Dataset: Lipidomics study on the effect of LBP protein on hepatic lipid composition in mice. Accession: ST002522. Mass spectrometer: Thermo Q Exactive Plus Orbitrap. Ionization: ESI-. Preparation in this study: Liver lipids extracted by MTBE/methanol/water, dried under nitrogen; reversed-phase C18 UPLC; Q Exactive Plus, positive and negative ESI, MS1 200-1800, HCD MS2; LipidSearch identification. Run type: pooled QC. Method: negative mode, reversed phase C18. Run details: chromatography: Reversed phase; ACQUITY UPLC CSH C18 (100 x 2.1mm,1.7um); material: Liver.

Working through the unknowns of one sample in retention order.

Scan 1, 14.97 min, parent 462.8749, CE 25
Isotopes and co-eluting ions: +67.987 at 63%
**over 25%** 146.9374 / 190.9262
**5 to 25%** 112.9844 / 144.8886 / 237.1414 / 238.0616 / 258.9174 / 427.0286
Reads as inorganic or metal-containing ion. This scan alone may not settle the call.

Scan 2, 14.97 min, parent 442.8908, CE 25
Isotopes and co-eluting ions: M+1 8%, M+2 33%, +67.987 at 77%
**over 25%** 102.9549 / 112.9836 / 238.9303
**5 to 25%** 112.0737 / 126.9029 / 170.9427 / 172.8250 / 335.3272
Reads as inorganic or metal-containing ion.

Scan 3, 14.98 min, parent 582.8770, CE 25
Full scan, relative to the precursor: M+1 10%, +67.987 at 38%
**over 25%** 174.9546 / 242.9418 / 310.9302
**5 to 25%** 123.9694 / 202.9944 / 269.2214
Reads as inorganic or metal-containing ion. This scan alone may not settle the call.

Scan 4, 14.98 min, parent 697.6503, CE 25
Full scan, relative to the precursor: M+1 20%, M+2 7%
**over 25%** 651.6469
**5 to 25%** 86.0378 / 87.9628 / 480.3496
Composition C43H86NO5-; not identified further. Class: Sphingolipids. What was isolated is the M+1 isotope of that ion.

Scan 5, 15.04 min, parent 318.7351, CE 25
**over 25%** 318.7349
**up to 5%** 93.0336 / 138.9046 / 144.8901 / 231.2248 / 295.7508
Reads as inorganic or metal-containing ion.

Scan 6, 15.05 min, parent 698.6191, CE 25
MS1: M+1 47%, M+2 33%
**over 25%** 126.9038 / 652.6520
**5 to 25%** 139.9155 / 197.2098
Reads as inorganic or metal-containing ion.

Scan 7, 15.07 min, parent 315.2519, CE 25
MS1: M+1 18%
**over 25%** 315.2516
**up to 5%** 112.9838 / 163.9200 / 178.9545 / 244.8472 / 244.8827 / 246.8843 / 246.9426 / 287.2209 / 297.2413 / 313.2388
Ion formula probably C18H35O4-. This ion alone may not settle the call.

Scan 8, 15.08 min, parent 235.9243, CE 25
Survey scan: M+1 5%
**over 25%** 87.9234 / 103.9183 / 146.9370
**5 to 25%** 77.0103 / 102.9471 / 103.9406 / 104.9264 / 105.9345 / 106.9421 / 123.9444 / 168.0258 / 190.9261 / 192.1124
Reads as inorganic or metal-containing ion.

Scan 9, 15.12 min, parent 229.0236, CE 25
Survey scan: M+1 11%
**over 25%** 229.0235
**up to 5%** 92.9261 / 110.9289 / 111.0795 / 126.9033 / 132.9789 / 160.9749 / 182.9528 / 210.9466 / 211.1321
Reads as inorganic or metal-containing ion.

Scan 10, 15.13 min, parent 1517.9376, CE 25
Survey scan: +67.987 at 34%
**over 25%** 279.2303 [C18H31O2-] / 415.2209
**5 to 25%** 76.3908 / 143.4684 / 152.9937 / 228.3252 / 301.5351 / 327.2294 [C22H31O2-] / 353.8499 / 359.2447 / 853.4264 / 901.4413
Likely the lipid CL 76:12 (C85H142O17P2, [M+Na-2H]-). This ion alone may not settle the call.

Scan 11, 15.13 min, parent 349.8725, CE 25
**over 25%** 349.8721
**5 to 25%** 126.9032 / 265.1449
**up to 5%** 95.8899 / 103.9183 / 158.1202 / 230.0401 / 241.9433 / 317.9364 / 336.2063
Reads as inorganic or metal-containing ion.

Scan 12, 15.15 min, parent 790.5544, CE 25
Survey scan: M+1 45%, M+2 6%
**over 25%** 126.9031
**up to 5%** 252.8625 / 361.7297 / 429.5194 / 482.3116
Ion formula probably C42H81NO10P-. Some main peaks are unassigned, so the spectrum may be mixed.

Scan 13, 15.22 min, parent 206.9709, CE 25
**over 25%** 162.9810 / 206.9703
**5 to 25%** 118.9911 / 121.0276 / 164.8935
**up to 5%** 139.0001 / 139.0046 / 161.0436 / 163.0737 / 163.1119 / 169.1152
Reads as inorganic or metal-containing ion.

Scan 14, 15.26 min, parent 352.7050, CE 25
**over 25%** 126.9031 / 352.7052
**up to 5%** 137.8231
Reads as inorganic or metal-containing ion. This scan alone may not settle the call.

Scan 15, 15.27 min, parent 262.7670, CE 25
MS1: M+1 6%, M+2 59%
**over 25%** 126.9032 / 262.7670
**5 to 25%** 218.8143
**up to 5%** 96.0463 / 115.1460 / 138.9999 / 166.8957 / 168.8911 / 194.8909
Reads as inorganic or metal-containing ion.

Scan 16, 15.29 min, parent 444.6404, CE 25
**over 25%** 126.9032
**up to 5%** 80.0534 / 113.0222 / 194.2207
Reads as inorganic or metal-containing ion.

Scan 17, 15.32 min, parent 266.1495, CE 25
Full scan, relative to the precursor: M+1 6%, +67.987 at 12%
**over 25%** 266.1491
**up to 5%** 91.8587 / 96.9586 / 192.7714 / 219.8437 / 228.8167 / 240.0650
Ion formula probably C12H25O4S-. What was isolated is the M+1 isotope of that ion.

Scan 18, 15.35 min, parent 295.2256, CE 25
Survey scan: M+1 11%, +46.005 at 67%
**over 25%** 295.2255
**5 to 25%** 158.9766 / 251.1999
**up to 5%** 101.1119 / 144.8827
Ion formula probably C18H31O3-. This scan alone may not settle the call.

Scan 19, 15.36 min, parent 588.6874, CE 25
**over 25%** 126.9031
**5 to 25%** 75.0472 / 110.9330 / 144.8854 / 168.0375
Reads as inorganic or metal-containing ion.

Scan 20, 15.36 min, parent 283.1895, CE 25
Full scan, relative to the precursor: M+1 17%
**over 25%** 283.1900 [precursor]
**5 to 25%** 168.0303 / 221.1904 [C15H25O- loss of CH2O3] / 228.2174 / 239.1998 [C15H27O2- loss of CO2] / 243.2216 / 265.1790 [C16H25O3- loss of H2O]
Likely formula C16H28O4 ([M-H]-, ion C16H27O4-). Class: Fatty Acyls.

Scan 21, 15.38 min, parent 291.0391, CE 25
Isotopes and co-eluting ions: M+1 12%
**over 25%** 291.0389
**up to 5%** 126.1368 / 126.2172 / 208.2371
Reads as inorganic or metal-containing ion. This scan alone may not settle the call.

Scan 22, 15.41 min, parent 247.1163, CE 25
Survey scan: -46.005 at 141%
**over 25%** 111.0795 / 173.0800 [C8H13O4- loss of C3H6O2] / 247.1173 [precursor]
**5 to 25%** 84.0541 / 144.8846 / 193.7921 / 228.2461 / 228.2678
Ion formula probably C11H19O6-. This scan alone may not settle the call.

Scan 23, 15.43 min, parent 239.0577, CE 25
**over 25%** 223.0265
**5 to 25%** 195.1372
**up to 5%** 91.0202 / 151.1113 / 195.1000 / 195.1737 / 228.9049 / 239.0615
Formula candidates: C11H12ClN2O2- 0.42.

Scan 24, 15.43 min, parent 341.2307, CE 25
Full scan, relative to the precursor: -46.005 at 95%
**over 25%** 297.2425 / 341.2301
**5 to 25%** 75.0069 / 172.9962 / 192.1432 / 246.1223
Composition C19H33O5-; not identified further.

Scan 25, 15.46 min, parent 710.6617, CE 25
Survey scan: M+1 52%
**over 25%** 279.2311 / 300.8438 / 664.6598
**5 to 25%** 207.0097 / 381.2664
Composition C44H88NO5-; not identified further. This scan alone may not settle the call.
